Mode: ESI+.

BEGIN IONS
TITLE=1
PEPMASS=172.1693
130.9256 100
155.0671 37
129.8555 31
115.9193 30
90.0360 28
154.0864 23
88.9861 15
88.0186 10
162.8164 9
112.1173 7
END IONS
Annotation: Tentative composition C10H22NO+. Much of the strong signal is not assigned to this ion. The spectrum may be mixed. Elutes at 54.9 min. Energy setting: 35.

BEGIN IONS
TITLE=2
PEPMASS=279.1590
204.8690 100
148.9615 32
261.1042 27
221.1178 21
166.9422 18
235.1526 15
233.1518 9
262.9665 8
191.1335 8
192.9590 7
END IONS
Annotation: Tentative composition C16H23O4+. Much of the strong signal is not assigned to this ion. Elutes at 55.6 min. Energy setting: 35.

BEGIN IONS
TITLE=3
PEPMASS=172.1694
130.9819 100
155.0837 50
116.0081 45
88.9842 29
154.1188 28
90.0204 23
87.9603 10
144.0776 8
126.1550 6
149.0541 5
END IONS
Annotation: Tentative composition C10H22NO+. Much of the strong signal is not assigned to this ion. The spectrum may be mixed. Elutes at 55.8 min. Energy setting: 35.

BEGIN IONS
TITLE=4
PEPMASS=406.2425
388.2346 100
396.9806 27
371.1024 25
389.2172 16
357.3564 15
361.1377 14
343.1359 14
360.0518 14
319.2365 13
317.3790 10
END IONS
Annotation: Mass differences fit NH3 to 389.2172. Candidate ion formulas, none certain: C19H36NO8+ (26% of fragment height). Top candidate: [M+H]+ of C19H35NO8. If C19H36NO8+: peaks explained: 389.2172 C19H33O8+, 388.2346 C19H34NO7+. Elutes at 55.8 min. Energy setting: 35.

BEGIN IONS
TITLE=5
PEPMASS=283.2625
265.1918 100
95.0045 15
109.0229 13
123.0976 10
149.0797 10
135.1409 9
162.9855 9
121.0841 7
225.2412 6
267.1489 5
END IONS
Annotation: Tentative composition C18H35O2+. This scan alone may not settle the call. Much of the strong signal is not assigned to this ion. Elutes at 56.2 min. Energy setting: 35.

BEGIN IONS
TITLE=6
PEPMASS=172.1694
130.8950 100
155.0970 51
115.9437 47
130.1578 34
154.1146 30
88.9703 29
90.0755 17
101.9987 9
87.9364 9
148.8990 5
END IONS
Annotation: Tentative composition C10H22NO+. Much of the strong signal is not assigned to this ion. Elutes at 56.6 min. Energy setting: 35.

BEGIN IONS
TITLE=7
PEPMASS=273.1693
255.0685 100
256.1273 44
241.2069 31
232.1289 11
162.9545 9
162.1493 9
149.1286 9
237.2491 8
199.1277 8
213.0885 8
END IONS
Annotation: Not annotated. Elutes at 57.3 min. Energy setting: 35.

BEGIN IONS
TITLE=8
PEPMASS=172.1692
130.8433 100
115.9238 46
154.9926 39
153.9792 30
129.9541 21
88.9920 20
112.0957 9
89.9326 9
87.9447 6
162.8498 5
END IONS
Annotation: Tentative composition C10H22NO+. This scan alone may not settle the call. Much of the strong signal is not assigned to this ion. The spectrum may be mixed. Elutes at 57.4 min. Energy setting: 35.

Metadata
Acquired on: LTQ-FT (Thermo Fisher Scientific)
Sample metadata: a blank or control run
Dataset: LC-MS analysis of parsley
